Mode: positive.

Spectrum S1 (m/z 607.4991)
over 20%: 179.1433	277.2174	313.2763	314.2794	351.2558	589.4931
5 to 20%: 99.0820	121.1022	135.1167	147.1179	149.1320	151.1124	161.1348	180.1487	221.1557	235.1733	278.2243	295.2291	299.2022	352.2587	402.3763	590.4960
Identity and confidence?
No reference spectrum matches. No formula scored well. Low-mass fragments fit 135.1167 C10H15+, 121.1022 C9H13+. Retention 652 s.

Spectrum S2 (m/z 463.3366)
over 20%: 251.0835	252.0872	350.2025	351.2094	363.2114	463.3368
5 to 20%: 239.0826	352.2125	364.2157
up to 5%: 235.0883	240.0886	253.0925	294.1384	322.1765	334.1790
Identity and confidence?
Tentatively 1,4-bis(octylamino)anthracene-9,10-dione, CCCCCCCCNc1ccc(NCCCCCCCC)c2c1C(=O)c1ccccc1C2=O or a related isomer (C30H42N2O2, [M+H]+). Likely class: Anthracenes. (p = 0.53). Retention 653 s.
Structure candidates for C30H42N2O2 [M+H]+, most likely first: 1,4-bis(octylamino)anthracene-9,10-dione, CCCCCCCCNc1ccc(NCCCCCCCC)c2c1C(=O)c1ccccc1C2=O (26%); 1,4-bis(2-ethylhexylamino)anthracene-9,10-dione, CCCCC(CC)CNc1ccc(NCC(CC)CCCC)c2c1C(=O)c1ccccc1C2=O (26%); not listed (48%)
Peaks: 239.0826 C14H11N2O2+; 351.2094 C22H27N2O2+

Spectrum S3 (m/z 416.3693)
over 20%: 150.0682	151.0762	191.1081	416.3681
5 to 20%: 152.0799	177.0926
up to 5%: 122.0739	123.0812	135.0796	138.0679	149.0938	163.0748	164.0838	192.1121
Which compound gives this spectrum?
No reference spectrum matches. Ranked ion formulas (unconfirmed): C24H50NO4+ (67% of fragment height). Retention 653 s.

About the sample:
Source given for the study: food metagenome
Mass spectrometer: maXis
Preparation in this study: Global FoodOmics ethanol extraction; C18 reversed-phase UHPLC; Bruker maXis Impact QTOF, positive polarity data-dependent LC-MS/MS.
Sample metadata: extract: ethanol; food type: Broccoli_raw; method: C18 RP-UHPLC, positive mode, Bruker maXis Impact; material: Garden Broccoli from heirloom seeds; setting: food
Data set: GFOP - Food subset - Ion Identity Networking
